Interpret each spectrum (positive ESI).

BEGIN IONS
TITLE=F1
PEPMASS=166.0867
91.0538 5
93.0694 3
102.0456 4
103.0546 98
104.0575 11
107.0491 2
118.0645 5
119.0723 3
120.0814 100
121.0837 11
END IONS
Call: Ion formula C9H12NO2+; adduct and structure open. Eluted at 0.5 min.

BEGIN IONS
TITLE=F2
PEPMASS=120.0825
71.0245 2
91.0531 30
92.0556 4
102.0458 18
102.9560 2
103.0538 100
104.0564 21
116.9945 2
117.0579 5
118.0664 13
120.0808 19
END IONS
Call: Unknown. Eluted at 0.5 min.

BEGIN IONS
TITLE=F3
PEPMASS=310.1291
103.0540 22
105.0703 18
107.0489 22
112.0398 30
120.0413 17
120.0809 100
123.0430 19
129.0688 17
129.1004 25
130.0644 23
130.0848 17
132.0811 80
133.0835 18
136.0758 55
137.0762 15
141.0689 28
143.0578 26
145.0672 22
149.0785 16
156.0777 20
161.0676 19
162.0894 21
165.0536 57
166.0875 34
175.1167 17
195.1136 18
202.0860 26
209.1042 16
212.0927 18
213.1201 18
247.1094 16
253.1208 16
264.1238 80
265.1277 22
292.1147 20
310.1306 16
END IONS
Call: Ion formula C15H20NO6+; adduct and structure open. Eluted at 0.5 min.

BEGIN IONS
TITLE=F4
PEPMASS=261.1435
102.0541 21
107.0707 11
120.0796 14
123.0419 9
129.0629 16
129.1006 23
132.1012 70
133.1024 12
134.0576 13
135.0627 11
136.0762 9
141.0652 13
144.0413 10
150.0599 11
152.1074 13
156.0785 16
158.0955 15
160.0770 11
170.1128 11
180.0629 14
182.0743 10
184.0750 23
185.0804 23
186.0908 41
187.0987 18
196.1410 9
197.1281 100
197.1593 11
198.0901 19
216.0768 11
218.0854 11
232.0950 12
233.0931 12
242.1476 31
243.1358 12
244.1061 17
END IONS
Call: Tentative composition C11H21N2O5+. Eluted at 0.7 min.

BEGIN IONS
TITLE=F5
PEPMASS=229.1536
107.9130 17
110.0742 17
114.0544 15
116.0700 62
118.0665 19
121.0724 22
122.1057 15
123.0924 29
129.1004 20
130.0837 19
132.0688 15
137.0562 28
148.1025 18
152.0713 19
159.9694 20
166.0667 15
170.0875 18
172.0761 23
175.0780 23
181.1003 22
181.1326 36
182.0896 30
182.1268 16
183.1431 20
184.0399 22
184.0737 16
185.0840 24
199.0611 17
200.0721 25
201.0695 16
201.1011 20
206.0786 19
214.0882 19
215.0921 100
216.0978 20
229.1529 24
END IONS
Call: Tentative composition C11H21N2O3+. This scan alone may not settle the call. Much of the strong signal is not assigned to this ion. Eluted at 0.7 min.

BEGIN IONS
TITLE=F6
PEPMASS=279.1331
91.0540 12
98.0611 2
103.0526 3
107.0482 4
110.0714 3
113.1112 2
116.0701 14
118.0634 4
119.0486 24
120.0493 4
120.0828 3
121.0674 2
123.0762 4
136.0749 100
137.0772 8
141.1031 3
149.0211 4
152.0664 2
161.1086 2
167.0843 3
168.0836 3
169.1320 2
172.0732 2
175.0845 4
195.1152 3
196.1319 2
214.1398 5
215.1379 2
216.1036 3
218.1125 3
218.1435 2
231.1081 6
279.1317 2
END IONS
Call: Tentatively tyrosyl-proline, NC(Cc1ccc(O)cc1)C(=O)N1CCCC1C(=O)O or a related isomer (C14H18N2O4, [M+H]+). Eluted at 0.7 min.
Candidates for C14H18N2O4 [M+H]+, with the chance of each: 0.58 tyrosyl-proline, NC(Cc1ccc(O)cc1)C(=O)N1CCCC1C(=O)O | 0.42 something else
Peaks: 91.0540 = C7H7+ | 116.0701 = C5H10NO2+ | 119.0486 = C8H7O+ | 136.0749 = C8H10NO+ | 279.1317 = C14H19N2O4+ precursor

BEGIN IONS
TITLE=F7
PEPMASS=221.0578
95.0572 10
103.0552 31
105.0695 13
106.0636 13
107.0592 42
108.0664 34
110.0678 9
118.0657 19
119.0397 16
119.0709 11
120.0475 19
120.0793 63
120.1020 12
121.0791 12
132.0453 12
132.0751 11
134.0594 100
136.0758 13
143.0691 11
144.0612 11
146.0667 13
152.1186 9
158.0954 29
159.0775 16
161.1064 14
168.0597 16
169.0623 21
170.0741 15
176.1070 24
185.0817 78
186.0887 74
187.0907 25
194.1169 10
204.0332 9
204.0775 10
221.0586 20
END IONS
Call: Tentative composition C10H10ClN4+. This scan alone may not settle the call. Eluted at 0.7 min.

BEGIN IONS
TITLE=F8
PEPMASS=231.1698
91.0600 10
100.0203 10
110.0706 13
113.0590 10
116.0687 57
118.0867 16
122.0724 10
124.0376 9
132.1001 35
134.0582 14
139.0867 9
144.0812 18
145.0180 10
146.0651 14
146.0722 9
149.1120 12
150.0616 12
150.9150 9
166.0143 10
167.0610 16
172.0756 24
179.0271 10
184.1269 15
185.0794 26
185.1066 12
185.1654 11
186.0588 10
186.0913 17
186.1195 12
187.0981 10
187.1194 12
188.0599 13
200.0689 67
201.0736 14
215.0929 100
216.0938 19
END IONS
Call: Tentative composition C11H23N2O3+. This scan alone may not settle the call. Much of the strong signal is not assigned to this ion. Eluted at 0.7 min.

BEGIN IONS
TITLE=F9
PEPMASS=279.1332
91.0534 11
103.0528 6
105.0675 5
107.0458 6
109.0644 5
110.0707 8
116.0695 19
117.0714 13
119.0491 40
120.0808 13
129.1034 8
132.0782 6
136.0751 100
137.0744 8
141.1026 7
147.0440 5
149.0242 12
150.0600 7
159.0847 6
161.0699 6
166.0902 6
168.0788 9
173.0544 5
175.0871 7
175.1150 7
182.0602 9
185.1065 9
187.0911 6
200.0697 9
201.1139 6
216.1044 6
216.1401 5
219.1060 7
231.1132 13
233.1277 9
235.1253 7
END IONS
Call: Likely formula C14H18N2O4 ([M+H]+, ion C14H19N2O4+). Eluted at 0.8 min.
Peaks: 91.0534 = C7H7+ | 103.0528 = C8H7+ | 109.0644 = C7H9O+ | 116.0695 = C5H10NO2+ | 119.0491 = C8H7O+ | 120.0808 = C8H10N+ | 136.0751 = C8H10NO+ | 147.0440 = C9H7O2+ | 161.0699 = C9H9N2O+ | 173.0544 = C6H9N2O4+ | 185.1065 = C12H13N2+ (loss of C2H6O4) | 200.0697 = C12H10NO2+ (loss of C2H9NO2) | 233.1277 = C13H17N2O2+ (loss of CH2O2)

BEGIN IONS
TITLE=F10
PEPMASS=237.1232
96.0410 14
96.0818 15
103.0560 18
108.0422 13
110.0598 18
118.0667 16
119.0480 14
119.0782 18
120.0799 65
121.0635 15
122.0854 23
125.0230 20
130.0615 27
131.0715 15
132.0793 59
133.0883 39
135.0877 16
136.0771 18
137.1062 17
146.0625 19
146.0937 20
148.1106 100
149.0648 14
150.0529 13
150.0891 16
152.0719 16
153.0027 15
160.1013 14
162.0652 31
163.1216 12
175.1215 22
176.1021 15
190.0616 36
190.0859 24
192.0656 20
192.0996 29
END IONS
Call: Tentative composition C12H17N2O3+. Eluted at 0.8 min.
Peaks: 110.0598 = C6H8NO+ | 119.0480 = C8H7O+ | 120.0799 = C8H10N+ | 121.0635 = C8H9O+ | 125.0230 = C6H5O3+ | 131.0715 = C9H9N+• | 132.0793 = C9H10N+ | 137.1062 = C8H13N2+ | 148.1106 = C10H14N+ (loss of C2H3NO3) | 163.1216 = C10H15N2+ (loss of C2H2O3) | 175.1215 = C11H15N2+ (loss of CH2O3) | 190.0616 = C11H10O3+• | 190.0859 = C11H12NO2+ (loss of CH5NO) | 192.0656 = C10H10NO3+ (loss of C2H7N)

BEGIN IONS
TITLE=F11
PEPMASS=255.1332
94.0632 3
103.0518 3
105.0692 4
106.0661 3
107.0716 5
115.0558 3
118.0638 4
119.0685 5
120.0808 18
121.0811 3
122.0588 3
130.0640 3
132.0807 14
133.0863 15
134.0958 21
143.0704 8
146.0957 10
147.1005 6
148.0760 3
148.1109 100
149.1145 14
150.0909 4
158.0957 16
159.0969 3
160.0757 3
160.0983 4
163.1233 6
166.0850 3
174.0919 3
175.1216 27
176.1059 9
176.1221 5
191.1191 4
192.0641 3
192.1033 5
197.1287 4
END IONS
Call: Likely formula C12H18N2O4 ([M+H]+, ion C12H19N2O4+). Eluted at 0.9 min.
Candidates for C12H18N2O4 [M+H]+, with the chance of each: 0.30 pyrraline, NC(CCCCn1c(C=O)ccc1CO)C(=O)O | 0.70 something else
Peaks: 105.0692 = C8H9+ | 120.0808 = C8H10N+ | 132.0807 = C9H10N+ | 134.0958 = C9H12N+ | 143.0704 = C7H11O3+ | 146.0957 = C10H12N+ | 147.1005 = C7H15O3+ | 148.1109 = C10H14N+ | 150.0909 = C9H12NO+ | 158.0957 = C11H12N+ (loss of CH7NO4) | 175.1216 = C11H15N2+ (loss of CH4O4) | 176.1059 = C11H14NO+ (loss of CH5NO3)

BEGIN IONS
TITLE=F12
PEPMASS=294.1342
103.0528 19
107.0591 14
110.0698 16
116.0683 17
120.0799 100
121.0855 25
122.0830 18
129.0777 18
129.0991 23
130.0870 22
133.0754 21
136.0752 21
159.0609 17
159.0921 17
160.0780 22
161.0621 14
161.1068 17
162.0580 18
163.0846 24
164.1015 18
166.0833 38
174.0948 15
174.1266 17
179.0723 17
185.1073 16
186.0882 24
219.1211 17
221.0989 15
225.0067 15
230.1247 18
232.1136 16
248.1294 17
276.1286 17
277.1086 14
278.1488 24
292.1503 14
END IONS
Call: Tentative composition C15H20NO5+. This scan alone may not settle the call. Eluted at 0.9 min.

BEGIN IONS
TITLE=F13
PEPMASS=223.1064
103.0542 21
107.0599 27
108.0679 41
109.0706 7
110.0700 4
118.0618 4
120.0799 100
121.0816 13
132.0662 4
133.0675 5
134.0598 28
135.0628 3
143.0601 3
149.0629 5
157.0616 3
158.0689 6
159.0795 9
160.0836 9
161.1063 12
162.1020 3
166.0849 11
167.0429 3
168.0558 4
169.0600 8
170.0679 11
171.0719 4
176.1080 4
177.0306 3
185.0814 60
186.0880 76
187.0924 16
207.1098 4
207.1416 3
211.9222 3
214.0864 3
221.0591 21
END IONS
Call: [M+H]+ of C11H14N2O3; probably Glycyl-phenylalanine, NCC(=O)NC(Cc1ccccc1)C(=O)O or a near isomer. Eluted at 0.9 min.
Candidates for C11H14N2O3 [M+H]+, with the chance of each: 0.71 Glycyl-phenylalanine, NCC(=O)NC(Cc1ccccc1)C(=O)O | 0.29 something else
Peaks: 103.0542 = C8H7+ | 107.0599 = C6H7N2+ | 108.0679 = C6H8N2+• | 120.0799 = C8H10N+ | 134.0598 = C8H8NO+ (loss of C3H7NO2) | 161.1063 = C10H13N2+ (loss of CH2O3) | 166.0849 = C9H12NO2+ (loss of C2H3NO) | 169.0600 = C7H9N2O3+ (loss of C4H6) | 170.0679 = C7H10N2O3+•

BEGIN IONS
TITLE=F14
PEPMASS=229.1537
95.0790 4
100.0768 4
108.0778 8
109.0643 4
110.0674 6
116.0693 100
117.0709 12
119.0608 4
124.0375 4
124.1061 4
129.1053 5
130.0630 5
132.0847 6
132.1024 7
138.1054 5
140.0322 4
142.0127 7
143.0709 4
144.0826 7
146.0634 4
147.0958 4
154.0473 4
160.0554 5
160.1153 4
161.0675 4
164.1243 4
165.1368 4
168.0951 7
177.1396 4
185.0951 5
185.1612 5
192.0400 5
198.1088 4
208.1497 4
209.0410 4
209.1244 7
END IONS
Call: Likely formula C11H20N2O3 ([M+H]+, ion C11H21N2O3+). This scan alone may not settle the call. Eluted at 1.0 min.
Peaks: 116.0693 = C5H10NO2+

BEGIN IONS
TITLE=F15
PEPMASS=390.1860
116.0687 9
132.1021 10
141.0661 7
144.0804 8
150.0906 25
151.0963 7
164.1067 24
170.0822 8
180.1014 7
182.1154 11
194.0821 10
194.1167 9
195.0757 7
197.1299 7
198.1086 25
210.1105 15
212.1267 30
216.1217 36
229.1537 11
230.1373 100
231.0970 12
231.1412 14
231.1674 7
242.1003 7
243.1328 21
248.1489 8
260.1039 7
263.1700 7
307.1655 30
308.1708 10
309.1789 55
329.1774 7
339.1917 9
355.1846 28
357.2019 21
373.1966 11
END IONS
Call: By mass alone: 164.1067 C10H14NO+, 150.0906 C9H12NO+, 144.0804 C10H10N+, 132.1021 C6H14NO2+. Eluted at 1.2 min.

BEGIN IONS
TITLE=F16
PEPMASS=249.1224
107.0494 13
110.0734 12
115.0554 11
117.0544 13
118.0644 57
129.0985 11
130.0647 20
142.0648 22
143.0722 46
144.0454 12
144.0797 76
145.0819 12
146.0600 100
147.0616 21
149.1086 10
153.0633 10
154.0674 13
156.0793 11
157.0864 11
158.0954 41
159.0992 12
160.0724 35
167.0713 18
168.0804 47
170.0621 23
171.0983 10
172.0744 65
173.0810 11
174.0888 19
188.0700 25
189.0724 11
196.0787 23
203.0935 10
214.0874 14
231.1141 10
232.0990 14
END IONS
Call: Tentative composition C13H17N2O3+. This scan alone may not settle the call. Eluted at 1.4 min.
Candidates for C13H16N2O3 [M+H]+, with the chance of each: 0.20 Indorenate, COC(=O)C(CN)c1c[nH]c2ccc(OC)cc12 | 0.04 2-amino-3-[2-(2-hydroxyethyl)-1H-indol-3-yl]propanoic acid, NC(Cc1c(CCO)[nH]c2ccccc12)C(=O)O | 0.76 something else
Peaks: 107.0494 = C7H7O+ | 117.0544 = C5H9O3+ | 118.0644 = C8H8N+ | 130.0647 = C9H8N+ | 142.0648 = C10H8N+ | 143.0722 = C10H9N+• | 144.0797 = C10H10N+ | 146.0600 = C9H8NO+ | 156.0793 = C11H10N+ (loss of C2H7NO3) | 158.0954 = C11H12N+ (loss of C2H5NO3) | 167.0713 = C12H9N+• | 168.0804 = C12H10N+ (loss of CH7NO3) | 172.0744 = C11H10NO+ (loss of C2H7NO2) | 188.0700 = C11H10NO2+ (loss of C2H7NO) | 203.0935 = C12H13NO2+•

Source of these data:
The study covers: Homo sapiens, Rattus norvegicus
Acquired on: maXis
Preparation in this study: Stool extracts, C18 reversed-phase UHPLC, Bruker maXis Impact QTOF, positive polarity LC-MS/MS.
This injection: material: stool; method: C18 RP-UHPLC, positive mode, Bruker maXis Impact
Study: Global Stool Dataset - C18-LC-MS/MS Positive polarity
